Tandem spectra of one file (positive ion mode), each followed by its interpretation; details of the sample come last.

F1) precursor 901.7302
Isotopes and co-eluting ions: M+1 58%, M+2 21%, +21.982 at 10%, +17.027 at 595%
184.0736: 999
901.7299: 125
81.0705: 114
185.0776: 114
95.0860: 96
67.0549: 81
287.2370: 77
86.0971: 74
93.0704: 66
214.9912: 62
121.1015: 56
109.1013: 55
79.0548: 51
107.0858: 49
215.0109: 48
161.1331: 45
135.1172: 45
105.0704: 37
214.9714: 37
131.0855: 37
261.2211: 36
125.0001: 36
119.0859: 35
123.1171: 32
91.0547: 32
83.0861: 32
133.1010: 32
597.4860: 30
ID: Small ions: 121.1015 C9H13+, 109.1013 C8H13+, 95.0860 C7H11+, 93.0704 C7H9+, 86.0971 C5H12N+, 81.0705 C6H9+, 79.0548 C6H7+, 67.0549 C5H7+. Elutes at 818 s.

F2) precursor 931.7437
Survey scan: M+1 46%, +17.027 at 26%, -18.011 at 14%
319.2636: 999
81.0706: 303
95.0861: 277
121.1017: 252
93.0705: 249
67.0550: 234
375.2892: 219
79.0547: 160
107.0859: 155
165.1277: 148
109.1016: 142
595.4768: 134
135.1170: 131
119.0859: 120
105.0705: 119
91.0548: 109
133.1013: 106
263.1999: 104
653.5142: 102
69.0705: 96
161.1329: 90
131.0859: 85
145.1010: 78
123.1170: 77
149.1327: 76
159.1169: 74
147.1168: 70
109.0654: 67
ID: Small ions: 161.1329 C12H17+, 159.1169 C12H15+, 149.1327 C11H17+, 135.1170 C10H15+, 133.1013 C10H13+, 131.0859 C10H11+, 123.1170 C9H15+, 121.1017 C9H13+, 119.0859 C9H11+, 109.1016 C8H13+, 109.0654 C7H9O+, 107.0859 C8H11+, 105.0705 C8H9+, 95.0861 C7H11+, 93.0705 C7H9+, 91.0548 C7H7+, 81.0706 C6H9+, 79.0547 C6H7+, 69.0705 C5H9+, 67.0550 C5H7+. Elutes at 819 s.

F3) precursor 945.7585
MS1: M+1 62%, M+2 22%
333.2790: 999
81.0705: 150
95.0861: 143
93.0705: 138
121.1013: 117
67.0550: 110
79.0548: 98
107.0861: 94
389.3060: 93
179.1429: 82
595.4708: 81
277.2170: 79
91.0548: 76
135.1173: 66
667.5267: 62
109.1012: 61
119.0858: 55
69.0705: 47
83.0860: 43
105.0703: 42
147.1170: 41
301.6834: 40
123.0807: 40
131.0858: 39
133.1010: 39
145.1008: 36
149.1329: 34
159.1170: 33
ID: Small ions: 135.1173 C10H15+, 121.1013 C9H13+, 119.0858 C9H11+, 109.1012 C8H13+, 107.0861 C8H11+, 95.0861 C7H11+, 93.0705 C7H9+, 91.0548 C7H7+, 81.0705 C6H9+, 79.0548 C6H7+, 67.0550 C5H7+. Elutes at 827 s.

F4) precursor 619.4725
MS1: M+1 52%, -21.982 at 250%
81.0705: 999 C6H9+
93.0704: 991 C7H9+
95.0860: 861 C7H11+
67.0549: 799 C5H7+
91.0548: 766 C7H7+
79.0549: 750 C6H7+
121.1015: 591 C9H13+
107.0859: 580 C8H11+
119.0860: 561 C9H11+
105.0704: 536 C8H9+
131.0858: 510 C10H11+
335.2588: 504 C21H35O3+
214.9840: 431
133.1014: 406 C10H13+
619.4695: 390 precursor
135.1171: 380 C10H15+
109.1017: 377 C8H13+
117.0702: 352 C9H9+
145.1013: 331 C11H13+
159.1169: 305 C12H15+
69.0706: 278 C5H9+
147.1169: 267 C11H15+
55.0550: 231 C4H7+
161.1326: 204 C12H17+
173.1329: 199 C13H17+
149.1326: 188 C11H17+
83.0861: 167 C6H11+
171.1172: 130 C13H15+
ID: Best ion formula, uncertain: C41H63O4+. Elutes at 828 s.

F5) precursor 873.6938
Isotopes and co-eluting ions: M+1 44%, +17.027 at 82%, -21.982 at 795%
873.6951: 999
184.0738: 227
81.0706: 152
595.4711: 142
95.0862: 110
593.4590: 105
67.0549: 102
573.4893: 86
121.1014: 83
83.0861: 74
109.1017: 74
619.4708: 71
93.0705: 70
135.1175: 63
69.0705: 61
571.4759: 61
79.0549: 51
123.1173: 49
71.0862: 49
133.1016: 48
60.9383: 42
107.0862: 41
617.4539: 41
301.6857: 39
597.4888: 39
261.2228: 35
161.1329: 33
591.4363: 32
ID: Small ions: 161.1329 C12H17+, 135.1175 C10H15+, 133.1016 C10H13+, 123.1173 C9H15+, 121.1014 C9H13+, 109.1017 C8H13+, 107.0862 C8H11+, 95.0862 C7H11+, 93.0705 C7H9+, 83.0861 C6H11+, 81.0706 C6H9+, 79.0549 C6H7+, 71.0862 C5H11+, 69.0705 C5H9+, 67.0549 C5H7+. Elutes at 831 s.

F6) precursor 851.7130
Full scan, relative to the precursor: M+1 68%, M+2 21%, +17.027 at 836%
81.0705: 999 C6H9+
95.0861: 959 C7H11+
851.7147: 666 precursor
109.1015: 656 C8H13+
261.2214: 646 C18H29O+
135.1171: 542 C10H15+
67.0550: 539 C5H7+
121.1017: 528 C9H13+
69.0705: 394 C5H9+
83.0860: 364 C6H11+
107.0862: 342 C8H11+
123.1170: 322 C9H15+
149.1331: 312 C11H17+
159.1168: 311 C12H15+
147.1173: 309 C11H15+
93.0703: 300 C7H9+
133.1011: 296 C10H13+
215.1330: 278
597.4873: 269
161.1329: 259 C12H17+
97.1017: 254 C7H13+
259.2061: 253 C18H27O+
595.4713: 242
71.0861: 222 C5H11+
173.1327: 219 C13H17+
215.1527: 209
215.1143: 197
119.0859: 190 C9H11+
ID: Best ion formula, uncertain: C55H95O6+. Elutes at 833 s.

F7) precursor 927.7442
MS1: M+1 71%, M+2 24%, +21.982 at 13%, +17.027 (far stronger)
95.0860: 999 C7H11+
81.0706: 863 C6H9+
927.7466: 711 precursor
67.0550: 664 C5H7+
311.2369: 664
109.1017: 551 C8H13+
599.5043: 464 C39H67O4+
93.0704: 430 C7H9+
121.1014: 412 C9H13+
79.0549: 358 C6H7+
131.0854: 347 C10H11+
293.2262: 337
119.0858: 319 C9H11+
133.1015: 316 C10H13+
69.0705: 311 C5H9+
91.0549: 287 C7H7+
145.1013: 284 C11H13+
147.1171: 270 C11H15+
337.2739: 262 C21H37O3+
107.0864: 258 C8H11+
135.1171: 251 C10H15+
184.0728: 244
201.1631: 241
83.0862: 241 C6H11+
171.1180: 241 C13H15+
123.1171: 235 C9H15+
173.1335: 231 C13H17+
175.1478: 229
ID: Best ion formula, uncertain: C61H99O6+. Elutes at 833 s.

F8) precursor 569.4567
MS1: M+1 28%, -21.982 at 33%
81.0705: 999 C6H9+
95.0861: 747 C7H11+
67.0549: 743 C5H7+
93.0704: 677 C7H9+
569.4572: 629 precursor
121.1015: 598 C9H13+
79.0549: 479 C6H7+
69.0706: 383 C5H9+
109.1016: 372 C8H13+
91.0548: 358 C7H7+
83.0861: 354 C6H11+
119.0858: 344 C9H11+
105.0703: 341 C8H9+
135.1170: 339 C10H15+
107.0860: 334 C8H11+
133.1015: 299 C10H13+
55.0550: 239 C4H7+
311.2586: 227 C19H35O3+
161.1329: 209 C12H17+
97.1017: 196 C7H13+
123.1171: 192 C9H15+
147.1170: 171 C11H15+
215.1308: 147
149.1327: 141 C11H17+
159.1171: 126 C12H15+
145.1013: 125 C11H13+
131.0857: 115 C10H11+
57.0706: 108 C4H9+
ID: Best ion formula, uncertain: C37H61O4+. Elutes at 837 s.

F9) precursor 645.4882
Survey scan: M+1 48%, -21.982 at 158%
93.0704: 999 C7H9+
79.0548: 785 C6H7+
81.0705: 781 C6H9+
67.0549: 750 C5H7+
91.0548: 723 C7H7+
95.0861: 699 C7H11+
107.0860: 584 C8H11+
121.1015: 569 C9H13+
105.0703: 489 C8H9+
131.0857: 477 C10H11+
119.0859: 444 C9H11+
645.4869: 418 precursor
117.0702: 333 C9H9+
145.1013: 321 C11H13+
133.1014: 320 C10H13+
135.1171: 319 C10H15+
109.1014: 290 C8H13+
159.1171: 227 C12H15+
55.0549: 211 C4H7+
69.0706: 210 C5H9+
147.1170: 198 C11H15+
161.1324: 161 C12H17+
149.1328: 155 C11H17+
173.1329: 144 C13H17+
129.0702: 143 C10H9+
381.3851: 134
335.2582: 128
143.0859: 124 C11H11+
ID: Best ion formula, uncertain: C41H66NaO4+. This ion alone may not settle the call. Elutes at 837 s.

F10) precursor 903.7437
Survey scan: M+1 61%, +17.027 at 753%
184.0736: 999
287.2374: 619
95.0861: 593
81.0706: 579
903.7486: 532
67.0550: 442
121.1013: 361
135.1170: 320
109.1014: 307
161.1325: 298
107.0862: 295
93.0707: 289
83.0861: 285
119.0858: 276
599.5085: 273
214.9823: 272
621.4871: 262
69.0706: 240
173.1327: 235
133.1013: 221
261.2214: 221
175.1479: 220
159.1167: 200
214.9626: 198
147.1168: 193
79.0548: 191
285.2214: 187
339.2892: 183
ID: Small ions: 173.1327 C13H17+, 147.1168 C11H15+, 135.1170 C10H15+, 133.1013 C10H13+, 121.1013 C9H13+, 119.0858 C9H11+, 109.1014 C8H13+, 107.0862 C8H11+, 95.0861 C7H11+, 93.0707 C7H9+, 83.0861 C6H11+, 81.0706 C6H9+, 79.0548 C6H7+, 69.0706 C5H9+, 67.0550 C5H7+. Elutes at 842 s.

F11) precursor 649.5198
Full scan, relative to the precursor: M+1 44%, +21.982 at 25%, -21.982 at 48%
81.0705: 999 C6H9+
95.0861: 978 C7H11+
67.0550: 905 C5H7+
649.5192: 781 precursor
93.0705: 737 C7H9+
91.0548: 641 C7H7+
79.0549: 577 C6H7+
69.0706: 574 C5H9+
83.0862: 500 C6H11+
121.1015: 481 C9H13+
131.0858: 473 C10H11+
105.0703: 433 C8H9+
109.1016: 430 C8H13+
119.0859: 391 C9H11+
107.0861: 380 C8H11+
135.1171: 362 C10H15+
55.0550: 323 C4H7+
117.0702: 299 C9H9+
97.1018: 296 C7H13+
133.1013: 284 C10H13+
145.1015: 273 C11H13+
147.1170: 179 C11H15+
161.1326: 176 C12H17+
123.1174: 169 C9H15+
149.1332: 165 C11H17+
57.0705: 153 C4H9+
143.0859: 138 C11H11+
159.1172: 137 C12H15+
ID: Ion C43H69O4+, likely [M+H-H2O]+ of C43H70O5; structure open. Class: Glycerolipids. Elutes at 842 s.

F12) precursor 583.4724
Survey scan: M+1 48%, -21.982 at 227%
81.0705: 999 C6H9+
95.0861: 873 C7H11+
583.4730: 834 precursor
67.0550: 802 C5H7+
93.0705: 623 C7H9+
121.1016: 545 C9H13+
109.1016: 478 C8H13+
79.0548: 456 C6H7+
107.0859: 391 C8H11+
135.1169: 321 C10H15+
69.0706: 289 C5H9+
123.1172: 264 C9H15+
133.1014: 253 C10H13+
119.0861: 244 C9H11+
149.1327: 238 C11H17+
91.0549: 233 C7H7+
55.0550: 220 C4H7+
105.0703: 208 C8H9+
83.0861: 206 C6H11+
147.1171: 164 C11H15+
161.1328: 162 C12H17+
215.0835: 149
261.2222: 137 C18H29O+
131.0858: 135 C10H11+
97.1016: 127 C7H13+
215.2255: 116
145.1012: 112 C11H13+
57.0707: 108 C4H9+
ID: Best ion formula, uncertain: C38H63O4+. Elutes at 843 s.

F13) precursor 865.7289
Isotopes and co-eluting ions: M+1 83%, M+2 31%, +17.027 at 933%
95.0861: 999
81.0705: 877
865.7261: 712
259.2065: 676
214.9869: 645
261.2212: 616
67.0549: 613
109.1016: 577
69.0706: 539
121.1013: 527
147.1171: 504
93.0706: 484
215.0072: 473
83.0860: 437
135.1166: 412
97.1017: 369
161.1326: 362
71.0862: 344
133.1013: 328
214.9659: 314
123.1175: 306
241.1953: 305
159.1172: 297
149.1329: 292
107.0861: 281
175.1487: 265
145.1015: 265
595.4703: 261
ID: Small ions: 161.1326 C12H17+, 159.1172 C12H15+, 149.1329 C11H17+, 147.1171 C11H15+, 145.1015 C11H13+, 133.1013 C10H13+, 123.1175 C9H15+, 121.1013 C9H13+, 109.1016 C8H13+, 107.0861 C8H11+, 97.1017 C7H13+, 95.0861 C7H11+, 93.0706 C7H9+, 83.0860 C6H11+, 81.0705 C6H9+, 71.0862 C5H11+, 69.0706 C5H9+, 67.0549 C5H7+. Elutes at 851 s.

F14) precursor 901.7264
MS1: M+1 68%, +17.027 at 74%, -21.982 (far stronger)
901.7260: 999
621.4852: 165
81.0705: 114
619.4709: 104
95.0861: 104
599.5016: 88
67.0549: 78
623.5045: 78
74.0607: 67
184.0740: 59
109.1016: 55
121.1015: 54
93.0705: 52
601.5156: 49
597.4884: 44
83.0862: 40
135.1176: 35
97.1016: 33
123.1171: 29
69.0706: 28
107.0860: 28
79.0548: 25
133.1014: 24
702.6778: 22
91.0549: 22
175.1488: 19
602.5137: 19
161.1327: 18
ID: Small ions: 161.1327 C12H17+, 135.1176 C10H15+, 133.1014 C10H13+, 123.1171 C9H15+, 121.1015 C9H13+, 109.1016 C8H13+, 107.0860 C8H11+, 97.1016 C7H13+, 95.0861 C7H11+, 93.0705 C7H9+, 91.0549 C7H7+, 83.0862 C6H11+, 81.0705 C6H9+, 79.0548 C6H7+, 74.0607 C3H8NO+, 69.0706 C5H9+, 67.0549 C5H7+. Elutes at 853 s.

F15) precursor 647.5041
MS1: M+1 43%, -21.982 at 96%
81.0705: 999 C6H9+
67.0549: 842 C5H7+
95.0861: 796 C7H11+
93.0704: 605 C7H9+
91.0548: 528 C7H7+
79.0549: 523 C6H7+
647.5043: 435 precursor
119.0858: 391 C9H11+
109.1015: 353 C8H13+
105.0703: 331 C8H9+
107.0859: 321 C8H11+
131.0857: 321 C10H11+
121.1016: 307 C9H13+
133.1014: 276 C10H13+
69.0705: 263 C5H9+
117.0702: 240 C9H9+
145.1015: 203 C11H13+
123.1170: 167 C9H15+
55.0550: 163 C4H7+
83.0861: 161 C6H11+
135.1170: 160 C10H15+
147.1169: 149 C11H15+
161.1327: 144 C12H17+
159.1167: 124 C12H15+
129.0700: 109 C10H9+
143.0859: 107 C11H11+
171.1170: 98 C13H15+
149.1326: 91 C11H17+
ID: Ion C43H67O4+, likely [M+H-H2O]+ of C43H68O5; structure open. Elutes at 855 s.

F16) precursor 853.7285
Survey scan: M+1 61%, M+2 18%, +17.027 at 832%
95.0861: 999 C7H11+
261.2215: 833 C18H29O+
81.0704: 828 C6H9+
853.7303: 629 precursor
109.1015: 626 C8H13+
597.4875: 577
67.0550: 545 C5H7+
71.0861: 483 C5H11+
69.0706: 419 C5H9+
135.1170: 384 C10H15+
83.0861: 365 C6H11+
215.1260: 364
121.1015: 356 C9H13+
147.1174: 355 C11H15+
149.1329: 318 C11H17+
97.1018: 314 C7H13+
93.0704: 314 C7H9+
133.1013: 288 C10H13+
215.1451: 287
123.1171: 274 C9H15+
107.0860: 266 C8H11+
79.0551: 263 C6H7+
85.1017: 240 C6H13+
161.1326: 228 C12H17+
215.1068: 225 C14H15O2+
541.4634: 224 C36H61O3+
523.4493: 214
313.2741: 210 C19H37O3+
ID: Best ion formula, uncertain: C55H97O6+. Elutes at 857 s.

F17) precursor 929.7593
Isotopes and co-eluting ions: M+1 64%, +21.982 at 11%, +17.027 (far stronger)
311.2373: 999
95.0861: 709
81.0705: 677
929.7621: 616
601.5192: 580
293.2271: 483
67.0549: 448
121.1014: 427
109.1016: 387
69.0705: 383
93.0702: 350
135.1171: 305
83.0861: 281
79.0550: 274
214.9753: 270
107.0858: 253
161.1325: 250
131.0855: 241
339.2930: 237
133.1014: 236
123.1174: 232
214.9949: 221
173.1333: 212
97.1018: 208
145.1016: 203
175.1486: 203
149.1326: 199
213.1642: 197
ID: Small ions: 173.1333 C13H17+, 149.1326 C11H17+, 145.1016 C11H13+, 135.1171 C10H15+, 133.1014 C10H13+, 131.0855 C10H11+, 123.1174 C9H15+, 121.1014 C9H13+, 109.1016 C8H13+, 107.0858 C8H11+, 97.1018 C7H13+, 95.0861 C7H11+, 93.0702 C7H9+, 83.0861 C6H11+, 81.0705 C6H9+, 79.0550 C6H7+, 69.0705 C5H9+, 67.0549 C5H7+. Elutes at 857 s.

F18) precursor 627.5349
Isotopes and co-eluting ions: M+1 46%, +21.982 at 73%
81.0705: 999 C6H9+
95.0861: 997 C7H11+
627.5354: 788 precursor
67.0549: 737 C5H7+
93.0704: 560 C7H9+
109.1016: 549 C8H13+
69.0706: 545 C5H9+
121.1015: 540 C9H13+
83.0862: 474 C6H11+
135.1170: 425 C10H15+
107.0860: 367 C8H11+
79.0549: 335 C6H7+
97.1016: 328 C7H13+
55.0550: 269 C4H7+
123.1171: 235 C9H15+
57.0706: 206 C4H9+
149.1322: 173 C11H17+
119.0858: 170 C9H11+
91.0549: 167 C7H7+
133.1014: 157 C10H13+
105.0703: 155 C8H9+
214.9559: 146
111.1172: 126 C8H15+
289.2525: 112
71.0863: 109 C5H11+
265.2528: 100 C18H33O+
163.1484: 97 C12H19+
147.1170: 93 C11H15+
ID: Ion C41H71O4+, likely [M+H-H2O]+ of C41H72O5; structure open. Class: Glycerolipids. Elutes at 857 s.

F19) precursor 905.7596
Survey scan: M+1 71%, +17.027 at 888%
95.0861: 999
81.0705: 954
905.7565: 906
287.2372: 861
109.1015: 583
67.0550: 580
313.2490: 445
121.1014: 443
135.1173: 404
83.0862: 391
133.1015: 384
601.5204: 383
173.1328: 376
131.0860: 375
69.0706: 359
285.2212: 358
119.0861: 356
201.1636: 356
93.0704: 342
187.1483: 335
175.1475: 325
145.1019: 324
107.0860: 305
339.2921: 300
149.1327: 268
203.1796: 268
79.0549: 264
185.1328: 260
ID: Small ions: 173.1328 C13H17+, 149.1327 C11H17+, 145.1019 C11H13+, 135.1173 C10H15+, 133.1015 C10H13+, 131.0860 C10H11+, 121.1014 C9H13+, 119.0861 C9H11+, 109.1015 C8H13+, 107.0860 C8H11+, 95.0861 C7H11+, 93.0704 C7H9+, 83.0862 C6H11+, 81.0705 C6H9+, 79.0549 C6H7+, 69.0706 C5H9+, 67.0550 C5H7+. Elutes at 866 s.

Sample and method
Species: Danio rerio
Mass spectrometer: Thermo Q Exactive HF-X Orbitrap
Study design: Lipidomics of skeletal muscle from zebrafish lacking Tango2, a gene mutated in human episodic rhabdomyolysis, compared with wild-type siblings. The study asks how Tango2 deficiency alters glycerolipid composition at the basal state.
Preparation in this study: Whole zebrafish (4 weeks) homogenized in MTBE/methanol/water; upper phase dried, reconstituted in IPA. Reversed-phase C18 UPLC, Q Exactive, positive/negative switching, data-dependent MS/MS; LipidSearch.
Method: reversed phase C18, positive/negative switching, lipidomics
Time: 4 weeks
Material: muscle
Genotype: wild type
Study: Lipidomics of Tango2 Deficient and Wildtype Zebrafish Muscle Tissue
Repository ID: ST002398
